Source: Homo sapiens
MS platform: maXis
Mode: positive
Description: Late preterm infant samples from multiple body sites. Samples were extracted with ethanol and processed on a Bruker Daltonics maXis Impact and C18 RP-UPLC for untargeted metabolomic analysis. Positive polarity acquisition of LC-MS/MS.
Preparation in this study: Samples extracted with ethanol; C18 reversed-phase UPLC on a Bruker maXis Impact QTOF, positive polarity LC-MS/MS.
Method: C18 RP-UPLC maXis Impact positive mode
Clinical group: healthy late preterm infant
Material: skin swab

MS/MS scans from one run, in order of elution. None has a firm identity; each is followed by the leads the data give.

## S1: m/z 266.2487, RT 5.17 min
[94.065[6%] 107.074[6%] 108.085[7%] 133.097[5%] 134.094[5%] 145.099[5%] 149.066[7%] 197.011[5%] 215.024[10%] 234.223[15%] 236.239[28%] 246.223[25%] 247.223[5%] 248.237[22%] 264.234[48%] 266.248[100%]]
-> Ion formula probably C17H32NO+.

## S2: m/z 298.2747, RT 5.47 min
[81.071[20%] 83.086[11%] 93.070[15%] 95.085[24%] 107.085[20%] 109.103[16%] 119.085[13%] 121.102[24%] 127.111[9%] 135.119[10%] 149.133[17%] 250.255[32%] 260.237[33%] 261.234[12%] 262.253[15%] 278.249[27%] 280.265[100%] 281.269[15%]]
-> Ion C18H36NO2+, likely [M+H]+ of C18H35NO2; structure open.
Peaks: 81.071 = C6H9+; 83.086 = C6H11+; 93.070 = C7H9+; 95.085 = C7H11+; 107.085 = C8H11+; 109.103 = C8H13+; 119.085 = C9H11+; 121.102 = C9H13+; 127.111 = C8H15O+; 135.119 = C10H15+; 149.133 = C11H17+; 250.255 = C17H32N+ (CH4O2 lost); 262.253 = C18H32N+ (2 H2O lost); 280.265 = C18H34NO+ (H2O lost)

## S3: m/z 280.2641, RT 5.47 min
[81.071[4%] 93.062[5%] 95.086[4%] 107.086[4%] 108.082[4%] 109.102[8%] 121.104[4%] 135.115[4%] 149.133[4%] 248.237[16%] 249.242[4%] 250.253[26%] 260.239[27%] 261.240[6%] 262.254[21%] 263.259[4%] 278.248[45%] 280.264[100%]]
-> Composition C18H34NO+; not identified further.
